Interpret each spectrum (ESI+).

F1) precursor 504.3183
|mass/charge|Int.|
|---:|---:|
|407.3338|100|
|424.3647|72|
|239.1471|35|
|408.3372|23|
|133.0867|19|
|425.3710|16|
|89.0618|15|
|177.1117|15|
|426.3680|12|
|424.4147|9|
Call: [M+NH4]+ of C22H46O9S; a weak lead is C12-alkyl-5-ethoxy-sulfate, CCCCCCCCCCCCOCCOCCOCCOCCOCCOS(=O)(=O)O or something close to it. Estimated probability 0.56. RT 5.9 min.
Annotated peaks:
407.3338 C22H47O6+
177.1117 C8H17O4+
133.0867 C6H13O3+
Possible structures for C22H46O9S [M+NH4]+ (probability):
C12-alkyl-5-ethoxy-sulfate, CCCCCCCCCCCCOCCOCCOCCOCCOCCOS(=O)(=O)O: 56%
other: 44%

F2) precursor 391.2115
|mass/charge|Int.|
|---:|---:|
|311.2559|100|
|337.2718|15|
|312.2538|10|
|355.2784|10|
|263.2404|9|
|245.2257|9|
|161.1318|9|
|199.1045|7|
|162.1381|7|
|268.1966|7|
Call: Best ion formula, uncertain: C17H36NaO6S+. A better scan would help confirm this. Estimated probability 0.68. RT 5.9 min.
Annotated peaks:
311.2559 C17H36NaO3+
161.1318 C12H17+
Possible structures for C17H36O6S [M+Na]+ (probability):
2-(2-tridecoxyethoxy)ethyl hydrogen sulfate, CCCCCCCCCCCCCOCCOCCOS(=O)(=O)O: 26%
other: 74%

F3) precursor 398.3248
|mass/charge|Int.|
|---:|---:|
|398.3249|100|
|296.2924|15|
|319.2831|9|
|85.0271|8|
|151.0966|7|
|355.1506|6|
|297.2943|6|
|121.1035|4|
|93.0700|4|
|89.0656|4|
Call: Best ion formula, uncertain: C23H44NO4+. A better scan would help confirm this. RT 5.9 min.

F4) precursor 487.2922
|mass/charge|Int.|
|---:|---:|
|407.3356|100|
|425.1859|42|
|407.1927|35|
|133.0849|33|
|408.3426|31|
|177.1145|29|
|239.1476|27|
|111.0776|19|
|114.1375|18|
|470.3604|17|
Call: Best ion formula, uncertain: C22H47O9S+. Another ion of the same compound would help confirm this. Some main peaks are unassigned, so the spectrum may be mixed. RT 6.0 min.

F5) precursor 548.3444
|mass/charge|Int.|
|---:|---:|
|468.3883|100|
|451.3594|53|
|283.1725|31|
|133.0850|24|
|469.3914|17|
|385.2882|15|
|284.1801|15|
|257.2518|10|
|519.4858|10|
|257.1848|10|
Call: Best ion formula, uncertain: C24H54NO10S+. A better scan would help confirm this. RT 6.0 min.

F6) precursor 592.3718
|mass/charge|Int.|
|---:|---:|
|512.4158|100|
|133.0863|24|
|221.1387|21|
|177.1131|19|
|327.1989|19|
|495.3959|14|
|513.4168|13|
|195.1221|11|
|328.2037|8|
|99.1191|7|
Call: Best ion formula, uncertain: C26H58NO11S+. A better scan would help confirm this. RT 6.0 min.

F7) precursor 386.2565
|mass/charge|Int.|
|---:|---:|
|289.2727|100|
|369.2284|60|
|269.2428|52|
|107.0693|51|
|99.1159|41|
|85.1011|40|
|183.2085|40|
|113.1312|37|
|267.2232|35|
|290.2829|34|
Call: Best ion formula, uncertain: C17H40NO6S+. Another ion of the same compound would help confirm this. RT 6.0 min.

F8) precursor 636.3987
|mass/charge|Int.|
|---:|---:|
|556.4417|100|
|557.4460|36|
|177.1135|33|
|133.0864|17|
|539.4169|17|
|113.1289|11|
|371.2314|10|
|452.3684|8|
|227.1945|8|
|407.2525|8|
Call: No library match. Formula: undetermined. Mass differences fit SO3 to 556.4417. RT 6.0 min.

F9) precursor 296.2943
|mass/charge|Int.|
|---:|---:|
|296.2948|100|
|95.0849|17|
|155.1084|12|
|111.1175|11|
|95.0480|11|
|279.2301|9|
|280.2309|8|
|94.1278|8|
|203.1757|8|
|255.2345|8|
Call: Best ion formula, uncertain: C19H38NO+. A better scan would help confirm this. RT 6.0 min.

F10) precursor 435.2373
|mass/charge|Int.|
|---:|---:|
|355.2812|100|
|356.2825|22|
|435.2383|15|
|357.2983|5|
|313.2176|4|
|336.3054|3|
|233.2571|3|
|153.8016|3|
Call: [M+Na]+ of C19H40O7S; probably 2-[2-(2-tridecoxyethoxy)ethoxy]ethyl hydrogen sulfate, CCCCCCCCCCCCCOCCOCCOCCOS(=O)(=O)O or a near isomer. Estimated probability 0.73. RT 6.0 min.
Annotated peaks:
435.2383 C19H40NaO7S+ precursor
355.2812 C19H40NaO4+
Possible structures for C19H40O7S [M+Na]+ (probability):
2-[2-(2-tridecoxyethoxy)ethoxy]ethyl hydrogen sulfate, CCCCCCCCCCCCCOCCOCCOCCOS(=O)(=O)O: 73%
other: 27%

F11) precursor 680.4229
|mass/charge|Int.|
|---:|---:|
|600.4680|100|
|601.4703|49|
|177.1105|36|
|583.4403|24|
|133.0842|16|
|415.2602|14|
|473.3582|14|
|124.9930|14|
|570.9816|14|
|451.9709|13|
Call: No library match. Formula: undetermined. Mass differences fit SO3 to 600.4680. RT 6.1 min.

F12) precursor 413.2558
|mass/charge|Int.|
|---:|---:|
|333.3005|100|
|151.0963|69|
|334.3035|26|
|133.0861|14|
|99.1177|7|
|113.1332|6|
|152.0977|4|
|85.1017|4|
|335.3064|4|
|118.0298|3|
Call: [M+H]+ of C19H40O7S; a weak lead is 2-[2-(2-tridecoxyethoxy)ethoxy]ethyl hydrogen sulfate, CCCCCCCCCCCCCOCCOCCOCCOS(=O)(=O)O or something close to it. Estimated probability 0.58. RT 6.1 min.
Annotated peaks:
333.3005 C19H41O4+
151.0963 C6H15O4+
133.0861 C6H13O3+
113.1332 C8H17+
99.1177 C7H15+
85.1017 C6H13+
Possible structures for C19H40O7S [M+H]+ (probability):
2-[2-(2-tridecoxyethoxy)ethoxy]ethyl hydrogen sulfate, CCCCCCCCCCCCCOCCOCCOCCOS(=O)(=O)O: 58%
other: 42%

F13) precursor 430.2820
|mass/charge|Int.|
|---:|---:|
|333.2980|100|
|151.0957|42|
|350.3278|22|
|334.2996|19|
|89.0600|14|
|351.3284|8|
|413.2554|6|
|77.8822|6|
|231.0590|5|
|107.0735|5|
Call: [M+NH4]+ of C19H40O7S; a weak lead is 2-[2-(2-tridecoxyethoxy)ethoxy]ethyl hydrogen sulfate, CCCCCCCCCCCCCOCCOCCOCCOS(=O)(=O)O or something close to it. Class: Organic sulfuric acids and derivatives. Estimated probability 0.62. RT 6.1 min.
Annotated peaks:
413.2554 C19H41O7S+
333.2980 C19H41O4+
151.0957 C6H15O4+
89.0600 C4H9O2+
Possible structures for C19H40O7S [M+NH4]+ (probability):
2-[2-(2-tridecoxyethoxy)ethoxy]ethyl hydrogen sulfate, CCCCCCCCCCCCCOCCOCCOCCOS(=O)(=O)O: 62%
other: 38%

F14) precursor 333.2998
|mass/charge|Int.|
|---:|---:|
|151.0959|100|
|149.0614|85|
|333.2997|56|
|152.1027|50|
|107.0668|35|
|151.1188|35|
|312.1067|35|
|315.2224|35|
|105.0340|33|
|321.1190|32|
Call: Best ion formula, uncertain: C19H41O4+. Some main peaks are unassigned, so the spectrum may be mixed. RT 6.1 min.

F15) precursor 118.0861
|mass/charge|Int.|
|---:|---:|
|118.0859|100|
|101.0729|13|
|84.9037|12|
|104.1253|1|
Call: Best ion formula, uncertain: C5H12NO2+. RT 6.1 min.

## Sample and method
Sample origin: Homo sapiens
Mass spectrometer: maXis
Sample: material: skin swab, Armpit; method: C18 positive ESI, maXis Q-TOF; clinical group: healthy; treatment: common beauty products applied; time: week 4
Title: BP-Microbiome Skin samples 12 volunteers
